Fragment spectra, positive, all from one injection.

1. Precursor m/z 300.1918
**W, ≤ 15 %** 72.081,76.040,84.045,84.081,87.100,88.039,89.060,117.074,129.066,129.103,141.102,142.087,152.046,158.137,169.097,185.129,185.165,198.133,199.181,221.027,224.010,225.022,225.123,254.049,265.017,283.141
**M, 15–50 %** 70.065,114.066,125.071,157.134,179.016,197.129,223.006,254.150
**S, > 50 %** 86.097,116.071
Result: Ion C14H26N3O4+, likely [M+H]+ of C14H25N3O4; structure open. Likely class: Carboxylic acids and derivatives. This scan alone may not settle the call. (p = 0.84). Elutes at 99 s.
Peak assignments: 70.065 C4H8N+ | 72.081 C4H10N+ | 76.040 C2H6NO2+ | 84.045 C4H6NO+ | 84.081 C5H10N+ | 86.097 C5H12N+ | 88.039 C3H6NO2+ | 114.066 C4H8N3O+ | 116.071 C5H10NO2+ | 125.071 C6H9N2O+ | 129.066 C5H9N2O2+ | 141.102 C7H13N2O+ | 152.046 C6H6N3O2+ | 157.134 C8H17N2O+ | 169.097 C8H13N2O2+ | 185.129 C9H17N2O2+ | 197.129 C10H17N2O2+ | 199.181 C11H23N2O+ | 225.123 C11H17N2O3+ (C3H9NO lost) | 254.150 C12H20N3O3+ (C2H6O lost)
Structure candidates for C14H25N3O4 [M+H]+, most likely first: Ala-Ile-Pro, CCC(C)C(NC(=O)C(C)N)C(=O)N1CCCC1C(=O)O: 0.41 | Ala-Leu-Pro, CC(C)CC(NC(=O)C(C)N)C(=O)N1CCCC1C(=O)O: 0.03 | Leu-Ala-Pro, CC(C)CC(N)C(=O)NC(C)C(=O)N1CCCC1C(=O)O: 0.03 | other: 0.53

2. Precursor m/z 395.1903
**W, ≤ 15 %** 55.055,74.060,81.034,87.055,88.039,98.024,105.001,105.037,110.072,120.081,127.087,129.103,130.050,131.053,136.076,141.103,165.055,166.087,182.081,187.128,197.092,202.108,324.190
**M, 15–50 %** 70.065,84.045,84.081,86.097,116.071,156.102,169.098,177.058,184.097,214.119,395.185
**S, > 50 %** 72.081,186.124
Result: Small ions: 169.098 C8H13N2O2+, 156.102 C8H14NO2+, 141.103 C7H13N2O+, 136.076 C8H10NO+, 130.050 C5H8NO3+, 129.103 C6H13N2O+, 127.087 C6H11N2O+, 120.081 C8H10N+, 116.071 C5H10NO2+, 110.072 C5H8N3+, 98.024 C4H4NO2+, 88.039 C3H6NO2+, 87.055 C3H7N2O+, 86.097 C5H12N+, 84.081 C5H10N+, 84.045 C4H6NO+, 81.034 C5H5O+, 74.060 C3H8NO+, 72.081 C4H10N+, 70.065 C4H8N+, 55.055 C4H7+. Often a marker: 86.097 (leucine or isoleucine immonium), 84.081 (lysine or pipecolate immonium), 84.045 (glutamate or glutamine fragment); isomers are possible. Elutes at 68 s.

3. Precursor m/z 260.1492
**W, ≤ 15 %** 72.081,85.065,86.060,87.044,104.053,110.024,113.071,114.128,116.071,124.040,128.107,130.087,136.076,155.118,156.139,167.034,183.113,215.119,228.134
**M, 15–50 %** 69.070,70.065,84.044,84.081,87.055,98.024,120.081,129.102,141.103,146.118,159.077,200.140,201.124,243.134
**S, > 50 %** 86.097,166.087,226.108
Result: Best ion formula, uncertain: C12H22NO5+. Likely class: Carboxylic acids and derivatives. (p = 0.60). Elutes at 100 s.
Peak assignments: 69.070 C5H9+ | 70.065 C4H8N+ | 72.081 C4H10N+ | 84.044 C4H6NO+ | 84.081 C5H10N+ | 85.065 C5H9O+ | 86.060 C4H8NO+ | 86.097 C5H12N+ | 87.044 C4H7O2+ | 98.024 C4H4NO2+ | 110.024 C5H4NO2+ | 114.128 C7H16N+ | 116.071 C5H10NO2+ | 120.081 C8H10N+ | 124.040 C6H6NO2+ | 128.107 C7H14NO+ | 130.087 C6H12NO2+ | 136.076 C8H10NO+ | 146.118 C7H16NO2+ | 156.139 C9H18NO+ | 166.087 C9H12NO2+ (C3H10O3 lost) | 226.108 C11H16NO4+ (CH6O lost)

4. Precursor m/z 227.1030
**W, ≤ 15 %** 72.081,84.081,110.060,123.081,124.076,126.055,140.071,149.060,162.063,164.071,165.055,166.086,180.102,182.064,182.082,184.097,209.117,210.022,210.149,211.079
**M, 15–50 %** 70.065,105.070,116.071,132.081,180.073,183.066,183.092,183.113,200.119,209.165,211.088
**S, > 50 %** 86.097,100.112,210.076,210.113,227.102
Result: Ion C10H15N2O4+, likely [M+H]+ of C10H14N2O4; structure open. (p = 0.72). Elutes at 97 s.
Peak assignments: 70.065 C4H8N+ | 72.081 C4H10N+ | 84.081 C5H10N+ | 86.097 C5H12N+ | 105.070 C8H9+ | 110.060 C6H8NO+ | 116.071 C5H10NO2+ | 123.081 C8H11O+ | 124.076 C7H10NO+ | 126.055 C6H8NO2+ | 132.081 C9H10N+ (CH5NO4 lost) | 140.071 C7H10NO2+ (C3H5NO2 lost) | 149.060 C9H9O2+ (CH6N2O2 lost) | 164.071 C9H10NO2+ (CH5NO2 lost) | 165.055 C9H9O3+ (CH6N2O lost) | 166.086 C9H12NO2+ (CH3NO2 lost) | 182.082 C9H12NO3+ (CH3NO lost) | 183.066 C9H11O4+ (CH4N2 lost) | 183.113 C9H15N2O2+ (CO2 lost) | 210.076 C10H12NO4+ (NH3 lost) | 227.102 C10H15N2O4+ (precursor)
Structure candidates for C10H14N2O4 [M+H]+, most likely first: Porphobilinogen, NCc1[nH]cc(CCC(=O)O)c1CC(=O)O: 0.07 | 5-amino-2-(furan-2-ylmethylamino)-5-oxopentanoic acid, NC(=O)CCC(NCc1ccco1)C(=O)O: 0.04 | other: 0.89

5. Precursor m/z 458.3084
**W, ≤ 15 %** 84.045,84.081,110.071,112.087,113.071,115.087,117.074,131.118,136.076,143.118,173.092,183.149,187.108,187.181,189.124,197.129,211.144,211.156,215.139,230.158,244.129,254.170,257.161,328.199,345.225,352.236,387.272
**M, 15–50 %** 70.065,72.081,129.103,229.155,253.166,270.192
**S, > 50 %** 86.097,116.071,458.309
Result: Small ions: 173.092 C7H13N2O3+, 136.076 C8H10NO+, 131.118 C6H15N2O+, 129.103 C6H13N2O+, 116.071 C5H10NO2+, 115.087 C5H11N2O+, 113.071 C5H9N2O+, 112.087 C5H10N3+, 110.071 C5H8N3+, 86.097 C5H12N+, 84.081 C5H10N+, 84.045 C4H6NO+, 72.081 C4H10N+, 70.065 C4H8N+. Often a marker: 86.097 (leucine or isoleucine immonium), 70.065 (proline immonium); isomers are possible. Elutes at 54 s.

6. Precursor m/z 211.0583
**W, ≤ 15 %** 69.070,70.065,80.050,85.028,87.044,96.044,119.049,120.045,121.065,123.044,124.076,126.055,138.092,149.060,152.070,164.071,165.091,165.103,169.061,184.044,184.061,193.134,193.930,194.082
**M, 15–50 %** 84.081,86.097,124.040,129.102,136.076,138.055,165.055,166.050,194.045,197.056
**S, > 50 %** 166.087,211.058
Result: Small ions: 169.061 C7H9N2O3+, 138.055 C7H8NO2+, 87.044 C4H7O2+, 85.028 C4H5O2+, 80.050 C5H6N+, 69.070 C5H9+. Elutes at 68 s.

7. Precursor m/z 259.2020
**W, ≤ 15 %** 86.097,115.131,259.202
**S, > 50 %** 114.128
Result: Ion C13H27N2O3+, likely [M+H]+ of C13H26N2O3; structure open. Likely class: Carboxylic acids and derivatives. (p = 0.72). Elutes at 74 s.
Peak assignments: 86.097 C5H12N+ | 114.128 C7H16N+ | 259.202 C13H27N2O3+ (precursor)

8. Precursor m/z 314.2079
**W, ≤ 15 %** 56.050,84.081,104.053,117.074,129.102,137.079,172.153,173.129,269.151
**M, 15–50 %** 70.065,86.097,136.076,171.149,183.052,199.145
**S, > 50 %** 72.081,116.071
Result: [M+H]+ of C15H27N3O4; a weak lead is Val-Val-Pro, CC(C)C(N)C(=O)NC(C(=O)N1CCCC1C(=O)O)C(C)C or something close to it. Likely class: Carboxylic acids and derivatives. (p = 0.58). Elutes at 54 s.
Peak assignments: 70.065 C4H8N+ | 72.081 C4H10N+ | 84.081 C5H10N+ | 86.097 C5H12N+ | 116.071 C5H10NO2+ | 136.076 C8H10NO+ | 171.149 C9H19N2O+ | 173.129 C8H17N2O2+ | 199.145 C10H19N2O2+
Structure candidates for C15H27N3O4 [M+H]+, most likely first: Val-Val-Pro, CC(C)C(N)C(=O)NC(C(=O)N1CCCC1C(=O)O)C(C)C: 0.58 | other: 0.42

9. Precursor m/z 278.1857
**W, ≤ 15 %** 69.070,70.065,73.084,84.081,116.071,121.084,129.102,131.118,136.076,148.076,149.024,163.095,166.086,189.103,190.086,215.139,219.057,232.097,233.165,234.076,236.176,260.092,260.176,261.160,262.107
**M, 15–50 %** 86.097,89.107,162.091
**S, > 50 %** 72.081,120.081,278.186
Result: [M+H]+ of C15H23N3O2, probably 2-acetamido-N-(4-aminobutyl)-3-phenylpropanamide, CC(=O)NC(Cc1ccccc1)C(=O)NCCCCN. Likely class: Carboxylic acids and derivatives. (p = 0.73). Elutes at 94 s.
Peak assignments: 69.070 C5H9+ | 70.065 C4H8N+ | 72.081 C4H10N+ (piece *CCCCN) | 84.081 C5H10N+ | 86.097 C5H12N+ | 89.107 C4H13N2+ (piece *NCCCCN) | 116.071 C5H10NO2+ | 120.081 C8H10N+ phenylalanine immonium | 129.102 C6H13N2O+ | 162.091 C10H12NO+ (piece *C(Cc1ccccc1)NC(C)=O) | 166.086 C9H12NO2+ | 189.103 C11H13N2O+ (C4H11NO lost) | 190.086 C11H12NO2+ (piece *C(=O)C(Cc1ccccc1)NC(C)=O) | 233.165 C14H21N2O+ (CH3NO lost) | 236.176 C13H22N3O+ (C2H2O lost) | 260.176 C15H22N3O+ (H2O lost) | 261.160 C15H21N2O2+ (NH3 lost) | 278.186 C15H24N3O2+ (precursor)
Structure candidates for C15H23N3O2 [M+H]+, most likely first: 2-acetamido-N-(4-aminobutyl)-3-phenylpropanamide, CC(=O)NC(Cc1ccccc1)C(=O)NCCCCN: 0.73 | other: 0.27

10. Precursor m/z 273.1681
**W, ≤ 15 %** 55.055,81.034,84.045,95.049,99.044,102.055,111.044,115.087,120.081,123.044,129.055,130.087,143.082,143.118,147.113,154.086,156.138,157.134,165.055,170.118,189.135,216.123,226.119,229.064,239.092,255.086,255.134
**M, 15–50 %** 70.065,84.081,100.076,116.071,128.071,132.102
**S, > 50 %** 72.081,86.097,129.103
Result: Small ions: 156.138 C9H18NO+, 143.118 C7H15N2O+, 129.103 C6H13N2O+, 120.081 C8H10N+, 115.087 C5H11N2O+, 100.076 C5H10NO+, 86.097 C5H12N+, 84.081 C5H10N+, 84.045 C4H6NO+, 81.034 C5H5O+, 72.081 C4H10N+, 70.065 C4H8N+, 55.055 C4H7+. Often a marker: 86.097 (leucine or isoleucine immonium), 84.081 (lysine or pipecolate immonium), 70.065 (proline immonium); isomers are possible. Elutes at 69 s.

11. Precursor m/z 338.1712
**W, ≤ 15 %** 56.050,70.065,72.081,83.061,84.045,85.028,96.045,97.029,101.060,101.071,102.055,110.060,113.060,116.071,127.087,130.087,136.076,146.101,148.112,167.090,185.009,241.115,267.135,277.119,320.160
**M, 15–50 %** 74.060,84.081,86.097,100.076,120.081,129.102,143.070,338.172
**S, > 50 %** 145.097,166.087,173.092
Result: [M+H]+ of C16H23N3O5; a weak lead is Thr-Ala-Phe, CC(NC(=O)C(N)C(C)O)C(=O)NC(Cc1ccccc1)C(=O)O or something close to it. (p = 0.52). Elutes at 101 s.
Peak assignments: 56.050 C3H6N+ | 70.065 C4H8N+ | 72.081 C4H10N+ | 74.060 C3H8NO+ | 83.061 C4H7N2+ | 84.045 C4H6NO+ | 84.081 C5H10N+ | 85.028 C4H5O2+ | 86.097 C5H12N+ | 96.045 C5H6NO+ | 97.029 C5H5O2+ | 100.076 C5H10NO+ | 101.060 C5H9O2+ | 101.071 C4H9N2O+ | 102.055 C4H8NO2+ | 110.060 C6H8NO+ | 113.060 C6H9O2+ | 116.071 C5H10NO2+ | 120.081 C8H10N+ | 127.087 C6H11N2O+ | 129.102 C6H13N2O+ | 130.087 C6H12NO2+ | 136.076 C8H10NO+ | 143.070 C7H11O3+ | 145.097 C6H13N2O2+ | 148.112 C10H14N+ | 166.087 C9H12NO2+ | 173.092 C7H13N2O3+ | 267.135 C13H19N2O4+ (C3H5NO lost) | 277.119 C14H17N2O4+ (C2H7NO lost) | 320.160 C16H22N3O4+ (H2O lost) | 338.172 C16H24N3O5+ (precursor)
Structure candidates for C16H23N3O5 [M+H]+, most likely first: Thr-Ala-Phe, CC(NC(=O)C(N)C(C)O)C(=O)NC(Cc1ccccc1)C(=O)O: 0.27 | Ala-Thr-Phe, CC(N)C(=O)NC(C(=O)NC(Cc1ccccc1)C(=O)O)C(C)O: 0.05 | other: 0.68

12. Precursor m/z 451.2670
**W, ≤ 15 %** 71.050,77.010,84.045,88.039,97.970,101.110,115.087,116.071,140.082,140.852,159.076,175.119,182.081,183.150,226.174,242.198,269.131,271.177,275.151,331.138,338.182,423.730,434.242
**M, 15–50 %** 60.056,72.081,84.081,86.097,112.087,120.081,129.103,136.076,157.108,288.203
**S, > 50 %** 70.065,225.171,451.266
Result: Ion C21H35N6O5+, likely [M+H]+ of C21H34N6O5; structure open. Likely class: Polypeptides. (p = 0.98). Elutes at 76 s.
Peak assignments: 70.065 C4H8N+ | 71.050 C4H7O+ | 72.081 C4H10N+ | 84.045 C4H6NO+ | 84.081 C5H10N+ | 86.097 C5H12N+ | 88.039 C3H6NO2+ | 112.087 C5H10N3+ | 115.087 C5H11N2O+ | 116.071 C5H10NO2+ | 120.081 C8H10N+ | 129.103 C6H13N2O+ | 136.076 C8H10NO+ | 140.082 C6H10N3O+ | 157.108 C6H13N4O+ | 159.076 C6H11N2O3+ | 175.119 C6H15N4O2+ | 182.081 C9H12NO3+ | 183.150 C10H19N2O+ | 225.171 C11H21N4O+ | 242.198 C11H24N5O+ | 271.177 C12H23N4O3+ | 275.151 C14H19N4O2+ | 288.203 C12H26N5O3+ | 338.182 C15H24N5O4+ | 434.242 C21H32N5O5+ (NH3 lost) | 451.266 C21H35N6O5+ (precursor)
Structure candidates for C21H34N6O5 [M+H]+, most likely first: arginyl-isoleucyl-tyrosine, CCC(C)C(NC(=O)C(N)CCCNC(=N)N)C(=O)NC(Cc1ccc(O)cc1)C(=O)O: 0.16 | Arg-Leu-Tyr, CC(C)CC(NC(=O)C(N)CCCN=C(N)N)C(=O)NC(Cc1ccc(O)cc1)C(=O)O: 0.09 | other: 0.75

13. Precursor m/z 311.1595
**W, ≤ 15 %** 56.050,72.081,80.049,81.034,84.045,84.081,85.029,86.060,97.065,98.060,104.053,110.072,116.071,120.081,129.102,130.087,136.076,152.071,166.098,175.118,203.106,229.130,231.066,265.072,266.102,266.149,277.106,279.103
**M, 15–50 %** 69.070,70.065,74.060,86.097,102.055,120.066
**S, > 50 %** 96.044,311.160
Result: Best ion formula, uncertain: C15H23N2O5+. Another ion of the same compound would help confirm this. (p = 0.53). Elutes at 94 s.
Peak assignments: 56.050 C3H6N+ | 69.070 C5H9+ | 70.065 C4H8N+ | 72.081 C4H10N+ | 74.060 C3H8NO+ | 80.049 C5H6N+ | 81.034 C5H5O+ | 84.045 C4H6NO+ | 84.081 C5H10N+ | 85.029 C4H5O2+ | 86.060 C4H8NO+ | 86.097 C5H12N+ | 96.044 C5H6NO+ | 97.065 C6H9O+ | 98.060 C5H8NO+ | 102.055 C4H8NO2+ | 116.071 C5H10NO2+ | 120.066 C4H10NO3+ | 120.081 C8H10N+ | 129.102 C6H13N2O+ | 130.087 C6H12NO2+ | 136.076 C8H10NO+ | 152.071 C8H10NO2+ | 203.106 C13H15O2+ | 266.102 C13H16NO5+ (C2H7N lost) | 311.160 C15H23N2O5+ (precursor)

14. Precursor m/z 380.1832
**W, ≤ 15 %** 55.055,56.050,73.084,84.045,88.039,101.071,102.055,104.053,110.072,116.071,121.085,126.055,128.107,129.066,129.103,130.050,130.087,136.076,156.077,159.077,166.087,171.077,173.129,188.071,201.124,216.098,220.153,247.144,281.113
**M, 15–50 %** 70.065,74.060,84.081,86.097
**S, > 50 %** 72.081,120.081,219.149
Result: Likely Val-Phe-Asp, CC(C)C(N)C(=O)NC(Cc1ccccc1)C(=O)NC(CC(=O)O)C(=O)O or a close isomer (C18H25N3O6, [M+H]+). Likely class: Polypeptides. (p = 0.71). Elutes at 79 s.
Peak assignments: 70.065 C4H8N+ | 72.081 C4H10N+ | 74.060 C3H8NO+ | 84.045 C4H6NO+ | 84.081 C5H10N+ | 86.097 C5H12N+ | 88.039 C3H6NO2+ | 102.055 C4H8NO2+ | 110.072 C5H8N3+ | 116.071 C5H10NO2+ | 120.081 C8H10N+ | 129.066 C5H9N2O2+ | 129.103 C6H13N2O+ | 130.050 C5H8NO3+ | 130.087 C6H12NO2+ | 156.077 C6H10N3O2+ | 159.077 C6H11N2O3+ | 166.087 C9H12NO2+ | 171.077 C7H11N2O3+ | 173.129 C8H17N2O2+ | 201.124 C9H17N2O3+ | 216.098 C8H14N3O4+ | 219.149 C13H19N2O+ | 247.144 C14H19N2O2+ | 281.113 C13H17N2O5+ (C5H9NO lost)
Structure candidates for C18H25N3O6 [M+H]+, most likely first: Val-Phe-Asp, CC(C)C(N)C(=O)NC(Cc1ccccc1)C(=O)NC(CC(=O)O)C(=O)O: 0.71 | other: 0.29

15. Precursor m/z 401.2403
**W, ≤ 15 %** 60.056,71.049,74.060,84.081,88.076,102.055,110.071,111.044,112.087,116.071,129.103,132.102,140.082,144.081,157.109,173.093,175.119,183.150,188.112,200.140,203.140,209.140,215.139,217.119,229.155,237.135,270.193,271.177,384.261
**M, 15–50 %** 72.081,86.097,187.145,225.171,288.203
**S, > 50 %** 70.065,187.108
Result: Ion C18H33N4O6+, likely [M+H]+ of C18H32N4O6; structure open. This scan alone may not settle the call. (p = 0.80). Elutes at 81 s.
Peak assignments: 70.065 C4H8N+ | 71.049 C4H7O+ | 72.081 C4H10N+ | 74.060 C3H8NO+ | 84.081 C5H10N+ | 86.097 C5H12N+ | 88.076 C4H10NO+ | 102.055 C4H8NO2+ | 110.071 C5H8N3+ | 111.044 C6H7O2+ | 112.087 C5H10N3+ | 116.071 C5H10NO2+ | 129.103 C6H13N2O+ | 132.102 C6H14NO2+ | 140.082 C6H10N3O+ | 144.081 C10H10N+ | 157.109 C6H13N4O+ | 173.093 C7H13N2O3+ | 175.119 C6H15N4O2+ | 183.150 C10H19N2O+ | 187.108 C8H15N2O3+ | 187.145 C9H19N2O2+ | 200.140 C9H18N3O2+ | 203.140 C9H19N2O3+ | 209.140 C10H17N4O+ | 215.139 C10H19N2O3+ | 217.119 C9H17N2O4+ | 225.171 C11H21N4O+ | 229.155 C11H21N2O3+ | 237.135 C11H17N4O2+ | 271.177 C12H23N4O3+

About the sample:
Organism or sample type: Homo sapiens
Instrument: Q Exactive
Study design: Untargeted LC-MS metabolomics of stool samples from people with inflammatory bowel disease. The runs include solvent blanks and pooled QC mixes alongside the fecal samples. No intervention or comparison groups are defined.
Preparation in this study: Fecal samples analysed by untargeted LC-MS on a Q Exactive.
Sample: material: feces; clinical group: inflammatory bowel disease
Study: IBD Stool Samples Metabolomics
Tags: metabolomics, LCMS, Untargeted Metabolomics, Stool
